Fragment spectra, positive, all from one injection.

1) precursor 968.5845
473.2756 100
968.5884 39
496.3140 31
474.2840 30
397.2417 25
360.1940 8
497.3175 8
478.3064 8
325.1895 7
572.3421 7
398.2437 7
199.1094 6 C14H15O+
468.3210 6
126.0509 5
966.4908 5
494.2947 5
298.1737 5
342.1778 5
395.2587 5
871.7661 5
197.1283 5
593.3665 5
296.1982 5
369.2599 5
440.2514 5
496.2589 4
243.0820 4
853.3823 4
Call: C49H78N9O11+; most likely C49H77N9O11 as [M+H]+. No structure assigned. This scan alone may not settle the call. Estimated probability 0.83. Retention time: 324 s.
Structure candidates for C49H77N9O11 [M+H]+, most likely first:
- 0.31 CC(C)CC(NC(=O)C(Cc1ccccc1)NC(=O)C1CCCN1C(=O)C1CCCN1C(=O)C(NC(=O)C(NC(=O)C(NC(=O)C1CCCN1C(=O)C(N)C(C)O)C(C)C)C(C)C)C(C)C)C(=O)O
- 0.69 none of these

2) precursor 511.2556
227.1174 100 C14H15N2O+
255.1108 85 C15H15N2O2+
283.1070 20 C16H15N2O3+
228.1173 17 C6H18N3O6+
130.0615 12
256.1119 10
481.2372 8 C26H33N4O5+
229.1556 8 C16H21O+
296.9913 8
120.0756 8 C3H10N3O2+
227.0850 8 C18H11+
322.9579 7
84.0809 7 C5H10N+
484.2445 7
178.1054 7 C7H16NO4+
303.0397 7
332.8636 7
363.2061 7
318.6630 7
380.9872 7
254.7589 6
329.2057 6
320.1738 6 C20H22N3O+
453.2840 6
175.0241 6
410.2621 6
129.0962 6
136.0717 6
Call: C27H35N4O6+; most likely C27H34N4O6 as [M+H]+. No structure assigned. This scan alone may not settle the call. Estimated probability 0.90. Retention time: 325 s.

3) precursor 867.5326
473.2743 100
474.2774 42
296.1935 37 C15H26N3O3+
197.1267 21 C10H17N2O2+
867.5389 14
395.2594 12
475.2817 11
572.3414 11
360.1893 10
473.2227 10
169.1338 8
492.3220 8
376.2198 8
183.1462 7 C10H19N2O+
245.1187 6
198.1248 6 C14H16N+
217.1322 6 C13H17N2O+
268.2075 6 C8H26N7O3+
297.1920 5 C19H25N2O+
464.3192 5
120.0752 5 C3H10N3O2+
620.3425 5
643.9993 5
197.1662 4
481.2779 4
279.1681 4 C15H23N2O3+
126.0562 4
865.5181 4
Call: C45H71N8O9+; most likely C45H70N8O9 as [M+H]+. No structure assigned. Estimated probability 0.77. Retention time: 328 s.

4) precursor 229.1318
214.1076 100
229.1308 36 C14H17N2O+ precursor
213.1026 23
159.0891 20 C10H11N2+
215.1124 15
185.1080 15
137.0692 10 C7H9N2O+ (piece *c1cnc(C(C)C)c(=O)[nH]1)
136.0615 10
130.0635 9 C9H8N+
132.0757 8
186.1091 7
173.1067 6 C11H13N2+
199.0857 6 C12H11N2O+
117.0560 5
171.0928 5
95.0580 5 C5H7N2+
120.0811 4
81.0440 4
200.0914 4
201.1310 3
123.0518 3
136.0442 3
216.1162 3
168.0763 3
92.0552 2
91.0519 2
151.0831 2
103.0368 2
Call: [M+H]+ of C14H16N2O, probably Aureusimine B, CC(C)c1ncc(Cc2ccccc2)[nH]c1=O. Estimated probability 0.71. Retention time: 331 s.
Structure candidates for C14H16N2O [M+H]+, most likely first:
- 0.71 Aureusimine B, CC(C)c1ncc(Cc2ccccc2)[nH]c1=O
- 0.29 none of these

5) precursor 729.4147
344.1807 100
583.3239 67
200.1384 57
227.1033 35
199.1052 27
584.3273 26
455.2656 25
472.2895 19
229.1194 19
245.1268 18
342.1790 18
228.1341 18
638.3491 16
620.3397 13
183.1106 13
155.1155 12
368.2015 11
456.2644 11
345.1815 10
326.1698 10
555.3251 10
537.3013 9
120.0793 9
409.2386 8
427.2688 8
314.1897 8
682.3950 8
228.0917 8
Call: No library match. No formula scored well. Mass differences fit C3H9NO2 to 638.3491. Fragments with one fitting formula: 120.0793 C8H10N+. Retention time: 348 s.

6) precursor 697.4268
473.2764 100
474.2775 30
376.2210 22
225.1604 18 C17H21+
197.1630 11 C11H21N2O+
377.2238 10
245.1313 10
279.1687 8 C15H23N2O3+
475.2892 7
342.1759 6
360.1988 5
217.1373 4
579.5961 4
195.1111 3
280.1751 3
235.1191 3
281.2055 3
358.1550 3
229.1627 3
323.1608 3
473.3507 3
126.0517 3
227.1654 3
695.8416 3
670.3206 3
573.9970 3
230.1096 3
527.2927 3
Call: C37H57N6O7+; most likely C37H56N6O7 as [M+H]+. No structure assigned. Estimated probability 0.89. Retention time: 355 s.

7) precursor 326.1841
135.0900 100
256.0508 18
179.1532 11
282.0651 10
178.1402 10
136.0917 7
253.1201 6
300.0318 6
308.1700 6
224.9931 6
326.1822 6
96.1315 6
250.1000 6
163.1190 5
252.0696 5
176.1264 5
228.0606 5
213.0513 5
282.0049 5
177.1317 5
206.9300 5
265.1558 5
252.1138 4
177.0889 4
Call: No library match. Ranked ion formulas (unconfirmed): C19H24N3O2+ (35% of fragment height). Retention time: 358 s.

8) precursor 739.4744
473.2756 100 C30H37N2O3+
474.2754 24
376.2204 22
239.2082 15 C14H27N2O+
267.2062 12 C20H27+
279.1688 9
475.2825 7
376.1735 4
140.1519 4
247.0771 4
510.9980 4
233.2701 4
245.1430 4
271.1815 4
623.0256 4
123.1111 4
342.1711 3
698.0205 3
229.1473 3
478.9749 3
238.1988 3
507.0418 3
321.3942 3
388.8810 3
437.1075 3
236.0941 3
364.2550 3
379.9998 3
Call: C40H63N6O7+; most likely C40H62N6O7 as [M+H]+. No structure assigned. Estimated probability 0.83. Retention time: 365 s.

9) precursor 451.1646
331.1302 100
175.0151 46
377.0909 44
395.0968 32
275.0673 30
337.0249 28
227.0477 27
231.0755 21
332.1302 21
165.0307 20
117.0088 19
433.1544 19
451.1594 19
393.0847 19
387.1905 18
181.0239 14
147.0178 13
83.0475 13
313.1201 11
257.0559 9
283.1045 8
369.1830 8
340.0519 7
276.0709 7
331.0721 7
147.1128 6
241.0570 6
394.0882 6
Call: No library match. Ranked ion formulas (unconfirmed): C26H28O5P+ (100% of fragment height). Mass differences fit C4H8 to 395.0968. Retention time: 366 s.

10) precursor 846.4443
119.0834 100 C9H11+
415.2120 93 C17H35O11+
437.1915 71 C26H29O6+
135.0783 49 C9H11O+
281.1369 34 C15H21O5+
416.2116 25 C16H34NO11+
147.0627 13 C6H11O4+
120.0895 9
129.0529 6 C6H9O3+
136.0805 5
295.1191 5
438.1962 5
107.0828 4
282.1357 4
417.2198 4
251.1434 3
435.2654 2
103.0376 2
133.0668 2
Call: Tentative composition C48H64NO12+. This ion alone may not settle the call. Estimated probability 0.72. Retention time: 372 s.

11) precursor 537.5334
282.2783 100 C18H36NO+
283.2846 28
299.3067 25
281.2916 22 C18H37N2+
284.2935 8 C18H38NO+
281.0498 5
225.0503 5
300.3124 4
307.1091 3
254.2471 3
537.5383 3
160.1425 2
219.0317 2
437.2605 2
497.2631 2
149.0436 2
302.0612 2
421.2365 2
168.0548 2
299.0670 2
189.1192 2
391.2945 2
256.2563 2
Call: [M+H]+ of C34H68N2O2; a weak lead is N-[2-(hexadecanoylamino)ethyl]hexadecanamide, CCCCCCCCCCCCCCCC(=O)NCCNC(=O)CCCCCCCCCCCCCCC or something close to it. Likely class: Fatty Acyls. Estimated probability 0.66. Retention time: 384 s.
Structure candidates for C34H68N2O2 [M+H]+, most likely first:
- 0.66 N-[2-(hexadecanoylamino)ethyl]hexadecanamide, CCCCCCCCCCCCCCCC(=O)NCCNC(=O)CCCCCCCCCCCCCCC
- 0.34 none of these

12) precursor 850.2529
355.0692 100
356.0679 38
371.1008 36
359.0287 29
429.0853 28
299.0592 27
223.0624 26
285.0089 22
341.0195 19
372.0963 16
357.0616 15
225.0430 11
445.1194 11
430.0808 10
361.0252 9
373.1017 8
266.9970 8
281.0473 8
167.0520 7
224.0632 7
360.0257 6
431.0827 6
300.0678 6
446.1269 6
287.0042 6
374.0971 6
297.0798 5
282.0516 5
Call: Likely siloxane background ion. Estimated probability 0.95. Retention time: 388 s.

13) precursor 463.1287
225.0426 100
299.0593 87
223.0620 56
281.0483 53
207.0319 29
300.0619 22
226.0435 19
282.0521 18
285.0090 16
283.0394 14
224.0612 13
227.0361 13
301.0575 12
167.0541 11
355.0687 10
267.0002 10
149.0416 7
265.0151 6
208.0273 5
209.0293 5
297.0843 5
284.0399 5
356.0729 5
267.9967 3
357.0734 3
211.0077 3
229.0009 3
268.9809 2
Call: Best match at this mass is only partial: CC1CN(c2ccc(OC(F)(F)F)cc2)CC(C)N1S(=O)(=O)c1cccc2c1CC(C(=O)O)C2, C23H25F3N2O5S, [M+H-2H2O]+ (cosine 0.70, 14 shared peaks). No formula scored well. Retention time: 388 s.

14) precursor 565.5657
282.2776 100 C18H36NO+
310.3086 99 C20H40NO+
311.3122 23
299.3069 18
327.3347 17 C20H43N2O+
309.3213 16 C20H41N2+
281.2950 16
283.2824 16
300.3108 3
284.2804 3
299.2790 3
223.0683 2
328.3412 2
358.2567 2
122.1008 2
233.1797 2
143.0842 2
Call: [M+H]+ of C36H72N2O2; probably N-[2-(hexadecanoylamino)ethyl]octadecanamide, CCCCCCCCCCCCCCCCCC(=O)NCCNC(=O)CCCCCCCCCCCCCCC or a near isomer. Estimated probability 0.73. Retention time: 394 s.
Structure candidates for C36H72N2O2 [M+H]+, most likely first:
- 0.73 N-[2-(hexadecanoylamino)ethyl]octadecanamide, CCCCCCCCCCCCCCCCCC(=O)NCCNC(=O)CCCCCCCCCCCCCCC
- 0.27 none of these

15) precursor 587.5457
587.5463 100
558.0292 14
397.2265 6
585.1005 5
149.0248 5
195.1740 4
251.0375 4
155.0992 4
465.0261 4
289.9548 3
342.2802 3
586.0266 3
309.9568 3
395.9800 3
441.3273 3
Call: Composition C36H72N2NaO2+; not identified further. This ion alone may not settle the call. Retention time: 396 s.

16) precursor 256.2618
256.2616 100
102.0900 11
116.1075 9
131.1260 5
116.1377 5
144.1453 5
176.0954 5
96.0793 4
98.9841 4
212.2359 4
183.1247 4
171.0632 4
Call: Composition C16H34NO+; not identified further. This scan alone may not settle the call. Retention time: 398 s.

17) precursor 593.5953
310.3087 100 C20H40NO+
309.3259 26
327.3324 22 C20H43N2O+
311.3103 17
328.3405 13
310.3664 6
119.0857 6
363.1708 6
307.1129 5
338.3477 5
308.2922 4 C20H38NO+
149.0562 4
312.3321 4
535.4073 4
285.0115 3
178.1623 3
159.1177 3
299.0620 3
281.0430 3
339.2653 3
170.9255 3
Call: C38H77N2O2+; most likely C38H76N2O2 as [M+H]+. No structure assigned. This scan alone may not settle the call. Estimated probability 0.79. Retention time: 403 s.
Structure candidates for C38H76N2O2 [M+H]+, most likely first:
- 0.35 CCCCCCCCCCCCCCCCCC(=O)NCCNC(=O)CCCCCCCCCCCCCCCCC
- 0.04 CC(C)CCCCCCCCCCCCCCC(=O)NCCNC(=O)CCCCCCCCCCCCCCC(C)C
- 0.61 none of these

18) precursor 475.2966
251.0449 100
307.1074 74 C16H20O4P+
363.1719 65
252.0473 17
364.1740 12
308.1050 12
419.2262 7
175.0168 4
420.2357 4
256.1007 3
431.3452 3
147.1202 3
132.1169 3
121.0694 3
Call: C28H44O4P+; most likely C28H43O4P as [M+H]+. No structure assigned. Estimated probability 0.90. Retention time: 405 s.
Structure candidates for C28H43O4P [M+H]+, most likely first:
- 0.30 bis(2,4-ditert-butylphenyl) hydrogen phosphate, CC(C)(C)c1ccc(OP(=O)(O)Oc2ccc(C(C)(C)C)cc2C(C)(C)C)c(C(C)(C)C)c1
- 0.07 bis(2,6-ditert-butylphenyl) hydrogen phosphate, CC(C)(C)c1cccc(C(C)(C)C)c1OP(=O)(O)Oc1c(C(C)(C)C)cccc1C(C)(C)C
- 0.04 CC(C)(C)CC(C)(C)c1ccc(OP(=O)(O)Oc2ccc(C(C)(C)CC(C)(C)C)cc2)cc1
- 0.03 bis(3,5-ditert-butylphenyl) hydrogen phosphate, CC(C)(C)c1cc(OP(=O)(O)Oc2cc(C(C)(C)C)cc(C(C)(C)C)c2)cc(C(C)(C)C)c1
- 0.56 none of these

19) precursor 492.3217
363.1685 100 C20H28O4P+
307.1058 72 C16H20O4P+
251.0468 70
364.1681 25
419.2350 23
365.1747 19
308.1093 15
363.1182 15
475.2907 8 C28H44O4P+
163.1122 6
439.2582 6
252.0440 5
382.1819 5
476.2736 5
350.2398 5 C17H37NO4P+
Call: [M+NH4]+ of C28H43O4P; best candidate, uncertain: bis(2,4-ditert-butylphenyl) hydrogen phosphate, CC(C)(C)c1ccc(OP(=O)(O)Oc2ccc(C(C)(C)C)cc2C(C)(C)C)c(C(C)(C)C)c1. Estimated probability 0.62. Retention time: 405 s.
Structure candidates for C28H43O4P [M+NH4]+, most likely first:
- 0.62 bis(2,4-ditert-butylphenyl) hydrogen phosphate, CC(C)(C)c1ccc(OP(=O)(O)Oc2ccc(C(C)(C)C)cc2C(C)(C)C)c(C(C)(C)C)c1
- 0.04 bis(2,6-ditert-butylphenyl) hydrogen phosphate, CC(C)(C)c1cccc(C(C)(C)C)c1OP(=O)(O)Oc1c(C(C)(C)C)cccc1C(C)(C)C
- 0.03 bis(3,5-ditert-butylphenyl) hydrogen phosphate, CC(C)(C)c1cc(OP(=O)(O)Oc2cc(C(C)(C)C)cc(C(C)(C)C)c2)cc(C(C)(C)C)c1
- 0.31 none of these

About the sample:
Species: Staphylococcus aureus
Mass spectrometer: impact
Method: positive polarity, MS2
Time: 4.00 h
Strain: D592
Medium: RPMI + 10% LB
Data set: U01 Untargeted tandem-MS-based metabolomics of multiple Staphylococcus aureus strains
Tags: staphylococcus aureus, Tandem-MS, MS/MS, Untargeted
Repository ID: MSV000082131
